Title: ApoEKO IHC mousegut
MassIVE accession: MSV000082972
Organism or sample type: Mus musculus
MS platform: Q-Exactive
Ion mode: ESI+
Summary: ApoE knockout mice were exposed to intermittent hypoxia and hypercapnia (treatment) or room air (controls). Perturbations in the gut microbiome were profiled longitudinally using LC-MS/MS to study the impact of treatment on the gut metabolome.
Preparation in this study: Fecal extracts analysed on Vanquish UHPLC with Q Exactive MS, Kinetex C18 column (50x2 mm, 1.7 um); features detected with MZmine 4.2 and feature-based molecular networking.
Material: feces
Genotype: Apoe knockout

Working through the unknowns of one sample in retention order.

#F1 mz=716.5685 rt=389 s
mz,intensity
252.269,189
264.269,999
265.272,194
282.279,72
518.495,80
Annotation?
Likely the lipid HexCer 34:1;O3 (C40H77NO9, [M+H]+).
Fragment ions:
  518.495: C34H64NO2+
  282.279: C18H36NO+
  264.269: C18H34N+
  252.269: C17H34N+

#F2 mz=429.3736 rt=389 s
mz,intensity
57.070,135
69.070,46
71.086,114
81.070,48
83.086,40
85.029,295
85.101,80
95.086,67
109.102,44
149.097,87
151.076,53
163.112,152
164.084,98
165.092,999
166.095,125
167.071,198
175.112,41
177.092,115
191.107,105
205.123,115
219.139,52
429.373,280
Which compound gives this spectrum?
Ion formula probably C29H49O2+. Likely class: Prenol lipids.
Fragment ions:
  429.373: C29H49O2+ (precursor)
  219.139: C14H19O2+
  205.123: C13H17O2+
  191.107: C12H15O2+
  177.092: C11H13O2+
  175.112: C12H15O+
  165.092: C10H13O2+
  163.112: C11H15O+
  151.076: C9H11O2+
  149.097: C10H13O+
  109.102: C8H13+
  95.086: C7H11+
  85.101: C6H13+
  85.029: C4H5O2+
  83.086: C6H11+
  81.070: C6H9+
  71.086: C5H11+
  69.070: C5H9+
  57.070: C4H9+
Ranked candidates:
  Cc1c(C)c2c(c(C)c1O)C=CC(C)(CCCC(C)CCCC(C)CCCC(C)C)O2 as [M+H]+, p=30%
  Cc1c(C)c2c(c(C)c1O)CCC(C)(CCCC(C)CCCC(C)CCCC(C)(C)O)O2 as [M+H-H2O]+, p=9%
  C=C(C)C(CCC(C)CCCC(C)C)CCC1(C)CCc2c(C)c(O)c(C)c(C)c2O1 as [M+H]+, p=3%
  not listed, p=58%

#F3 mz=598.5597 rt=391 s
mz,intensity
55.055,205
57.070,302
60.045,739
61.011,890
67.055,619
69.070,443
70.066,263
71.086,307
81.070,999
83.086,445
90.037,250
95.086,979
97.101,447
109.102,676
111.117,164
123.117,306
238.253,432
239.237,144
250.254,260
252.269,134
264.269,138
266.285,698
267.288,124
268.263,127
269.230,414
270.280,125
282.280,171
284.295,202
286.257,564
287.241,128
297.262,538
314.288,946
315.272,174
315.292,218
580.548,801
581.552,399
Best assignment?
Ion formula probably C37H76NO2S+.
Fragment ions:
  580.548: C37H74NOS+ (loss of H2O)
  315.272: C19H39OS+
  314.288: C19H40NS+
  297.262: C19H37S+
  287.241: C17H35OS+
  286.257: C17H36NS+
  284.295: C18H38NO+
  282.280: C18H36NO+
  270.280: C17H36NO+
  269.230: C17H33S+
  266.285: C18H36N+
  264.269: C18H34N+
  252.269: C17H34N+
  250.254: C17H32N+
  239.237: C16H31O+
  238.253: C16H32N+
  123.117: C9H15+
  111.117: C8H15+
  109.102: C8H13+
  97.101: C7H13+
  95.086: C7H11+
  90.037: C3H8NS+
  83.086: C6H11+
  81.070: C6H9+
  71.086: C5H11+
  70.066: C4H8N+
  69.070: C5H9+
  67.055: C5H7+
  61.011: C2H5S+
  60.045: C2H6NO+
  57.070: C4H9+
  55.055: C4H7+

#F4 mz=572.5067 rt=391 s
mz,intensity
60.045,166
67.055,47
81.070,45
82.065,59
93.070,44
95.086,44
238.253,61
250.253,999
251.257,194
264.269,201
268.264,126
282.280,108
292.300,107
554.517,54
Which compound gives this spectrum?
Ion formula probably C37H66NO3+. A better scan would help confirm this.
Fragment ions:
  292.300: C20H38N+
  282.280: C18H36NO+
  268.264: C17H34NO+
  264.269: C18H34N+
  250.253: C17H32N+
  238.253: C16H32N+
  95.086: C7H11+
  93.070: C7H9+
  82.065: C5H8N+
  81.070: C6H9+
  67.055: C5H7+
  60.045: C2H6NO+

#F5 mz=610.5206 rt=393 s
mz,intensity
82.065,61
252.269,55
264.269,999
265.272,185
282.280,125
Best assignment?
Likely the lipid Cer 40:7;O2 (C40H67NO3, [M+H]+).
Fragment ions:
  282.280: C18H36NO+
  264.269: C18H34N+
  252.269: C17H34N+
  82.065: C5H8N+

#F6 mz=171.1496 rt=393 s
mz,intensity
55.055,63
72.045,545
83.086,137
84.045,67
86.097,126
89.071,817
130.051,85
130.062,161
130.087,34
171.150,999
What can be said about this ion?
Likely formula C9H18N2O ([M+H]+, ion C9H19N2O+).
Fragment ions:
  171.150: C9H19N2O+ (precursor)
  89.071: C3H9N2O+ (loss of C6H10)
  86.097: C5H12N+ (loss of C4H7NO)
  84.045: C4H6NO+ (loss of C5H13N)
  83.086: C6H11+ (loss of C3H8N2O)
  72.045: C3H6NO+ (loss of C6H13N)
  55.055: C4H7+
Ranked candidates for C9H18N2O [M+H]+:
  3-Cyclohexyl-1,1-dimethylurea, CN(C)C(=O)NC1CCCCC1, p=27%
  not listed, p=73%

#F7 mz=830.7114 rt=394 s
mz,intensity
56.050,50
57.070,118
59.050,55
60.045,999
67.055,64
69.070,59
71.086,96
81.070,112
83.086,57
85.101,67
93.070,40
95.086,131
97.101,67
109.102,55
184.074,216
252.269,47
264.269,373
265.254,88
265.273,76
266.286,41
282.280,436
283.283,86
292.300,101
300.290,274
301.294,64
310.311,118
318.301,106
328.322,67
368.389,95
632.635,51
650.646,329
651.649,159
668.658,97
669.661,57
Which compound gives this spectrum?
Likely formula C48H95NO9 ([M+H]+, ion C48H96NO9+).
Fragment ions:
  668.658: C42H86NO4+
  650.646: C42H84NO3+
  632.635: C42H82NO2+
  368.389: C24H50NO+
  328.322: C20H42NO2+
  318.301: C18H40NO3+
  310.311: C20H40NO+
  300.290: C18H38NO2+
  292.300: C20H38N+
  282.280: C18H36NO+
  266.286: C18H36N+
  265.254: C18H33O+
  264.269: C18H34N+
  252.269: C17H34N+
  184.074: C9H12O4+•
  109.102: C8H13+
  97.101: C7H13+
  95.086: C7H11+
  93.070: C7H9+
  85.101: C6H13+
  83.086: C6H11+
  81.070: C6H9+
  71.086: C5H11+
  69.070: C5H9+
  67.055: C5H7+
  60.045: C2H6NO+
  59.050: C3H7O+
  57.070: C4H9+
  56.050: C3H6N+

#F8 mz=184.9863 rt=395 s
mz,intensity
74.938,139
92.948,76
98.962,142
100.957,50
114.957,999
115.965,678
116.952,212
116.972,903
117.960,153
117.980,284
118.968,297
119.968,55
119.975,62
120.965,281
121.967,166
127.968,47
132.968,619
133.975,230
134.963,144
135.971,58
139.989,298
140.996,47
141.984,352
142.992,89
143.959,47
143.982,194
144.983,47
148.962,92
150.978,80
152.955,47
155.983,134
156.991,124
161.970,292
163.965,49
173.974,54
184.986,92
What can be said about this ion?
Reads as inorganic or metal-containing ion.
